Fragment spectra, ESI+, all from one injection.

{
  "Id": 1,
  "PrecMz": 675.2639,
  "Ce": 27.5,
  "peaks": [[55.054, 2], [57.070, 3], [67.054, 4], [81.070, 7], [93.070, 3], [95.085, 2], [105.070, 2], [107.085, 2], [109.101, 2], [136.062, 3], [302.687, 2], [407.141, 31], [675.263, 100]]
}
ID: Small ions: 136.062 C5H6N5+, 109.101 C8H13+, 107.085 C8H11+, 105.070 C8H9+, 95.085 C7H11+, 93.070 C7H9+, 81.070 C6H9+, 67.054 C5H7+, 57.070 C4H9+, 55.054 C4H7+. Formula: undetermined. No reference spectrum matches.

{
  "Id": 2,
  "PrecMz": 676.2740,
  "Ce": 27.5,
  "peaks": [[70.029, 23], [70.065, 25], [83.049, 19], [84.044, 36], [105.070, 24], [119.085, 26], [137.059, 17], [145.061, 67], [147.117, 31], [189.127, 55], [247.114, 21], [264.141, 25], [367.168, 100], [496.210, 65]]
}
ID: Precursor loses C6H12O6 to 496.210. Small ions: 147.117 C11H15+, 145.061 C5H9N2O3+, 119.085 C9H11+, 105.070 C8H9+, 84.044 C4H6NO+, 83.049 C5H7O+, 70.065 C4H8N+, 70.029 C3H4NO+. Often a marker: 84.044 (glutamate or glutamine fragment), 70.065 (proline immonium); isomers are possible. Formula: undetermined. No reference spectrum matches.

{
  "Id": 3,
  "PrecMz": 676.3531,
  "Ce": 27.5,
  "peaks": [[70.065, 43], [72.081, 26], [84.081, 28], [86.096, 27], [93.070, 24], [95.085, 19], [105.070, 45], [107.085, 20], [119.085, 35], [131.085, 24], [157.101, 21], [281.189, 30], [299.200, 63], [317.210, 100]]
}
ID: Tentative composition C32H54NO14+.
Assigned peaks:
  93.070 C7H9+
  95.085 C7H11+
  105.070 C8H9+
  107.085 C8H11+
  119.085 C9H11+
  131.085 C10H11+
  157.101 C12H13+
  281.189 C20H25O+
  299.200 C20H27O2+
  317.210 C20H29O3+

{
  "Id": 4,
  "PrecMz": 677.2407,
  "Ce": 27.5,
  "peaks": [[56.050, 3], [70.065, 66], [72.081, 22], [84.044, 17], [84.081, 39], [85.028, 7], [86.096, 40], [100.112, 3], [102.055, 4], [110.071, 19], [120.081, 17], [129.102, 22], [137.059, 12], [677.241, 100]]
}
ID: Small ions: 129.102 C6H13N2O+, 120.081 C8H10N+, 110.071 C5H8N3+, 102.055 C4H8NO2+, 86.096 C5H12N+, 85.028 C4H5O2+, 84.081 C5H10N+, 84.044 C4H6NO+, 72.081 C4H10N+, 70.065 C4H8N+, 56.050 C3H6N+. Often a marker: 120.081 (phenylalanine immonium), 110.071 (histidine immonium), 86.096 (leucine or isoleucine immonium); isomers are possible. Formula: undetermined. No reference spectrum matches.

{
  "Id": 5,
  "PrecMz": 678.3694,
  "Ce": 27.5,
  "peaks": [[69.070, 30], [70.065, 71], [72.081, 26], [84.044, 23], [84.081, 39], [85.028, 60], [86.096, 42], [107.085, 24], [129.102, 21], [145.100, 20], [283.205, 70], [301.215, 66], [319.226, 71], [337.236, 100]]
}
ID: Tentative composition C32H56NO14+.
Assigned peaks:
  69.070 C5H9+
  85.028 C4H5O2+
  107.085 C8H11+
  145.100 C11H13+
  283.205 C20H27O+
  301.215 C20H29O2+
  319.226 C20H31O3+
  337.236 C20H33O4+

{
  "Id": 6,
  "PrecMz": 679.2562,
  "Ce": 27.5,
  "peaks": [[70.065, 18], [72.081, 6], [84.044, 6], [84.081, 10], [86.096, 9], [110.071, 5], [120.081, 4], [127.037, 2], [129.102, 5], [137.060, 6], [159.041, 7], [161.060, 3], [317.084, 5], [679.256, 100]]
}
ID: Small ions: 137.060 C8H9O2+, 129.102 C6H13N2O+, 120.081 C8H10N+, 110.071 C5H8N3+, 86.096 C5H12N+, 84.081 C5H10N+, 84.044 C4H6NO+, 72.081 C4H10N+, 70.065 C4H8N+. Often a marker: 120.081 (phenylalanine immonium), 110.071 (histidine immonium), 86.096 (leucine or isoleucine immonium); isomers are possible. Formula: undetermined. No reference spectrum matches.

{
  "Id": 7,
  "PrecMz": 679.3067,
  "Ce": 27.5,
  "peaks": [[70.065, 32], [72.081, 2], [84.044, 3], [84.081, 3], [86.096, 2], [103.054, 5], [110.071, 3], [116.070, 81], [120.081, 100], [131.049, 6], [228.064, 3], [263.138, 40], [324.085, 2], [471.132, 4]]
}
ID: Small ions: 120.081 C8H10N+, 116.070 C5H10NO2+, 103.054 C8H7+, 70.065 C4H8N+. Often a marker: 120.081 (phenylalanine immonium), 70.065 (proline immonium); isomers are possible. Formula: undetermined. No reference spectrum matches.

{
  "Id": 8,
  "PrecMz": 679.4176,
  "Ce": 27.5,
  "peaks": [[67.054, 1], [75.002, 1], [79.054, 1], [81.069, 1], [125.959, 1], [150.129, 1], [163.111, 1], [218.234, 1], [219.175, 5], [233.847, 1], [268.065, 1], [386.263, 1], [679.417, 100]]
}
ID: Tentative composition C39H60NaO8+.
Possible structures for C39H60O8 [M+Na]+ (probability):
  CC(C)(C)c1cc(CCC(=O)OCC(CO)(CO)COC(=O)CCc2cc(C(C)(C)C)c(O)c(C(C)(C)C)c2)cc(C(C)(C)C)c1O, p=0.17
  not listed, p=0.83
Assigned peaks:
  67.054 C5H7+
  79.054 C6H7+
  81.069 C6H9+
  163.111 C11H15O+
  219.175 C15H23O+
  679.417 precursor

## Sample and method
Organism listed for the study: Manihot esculenta
Instrument: Q Exactive
Study: Reference metabolome of Manihot esculenta, several tissues, redundant spectra removed
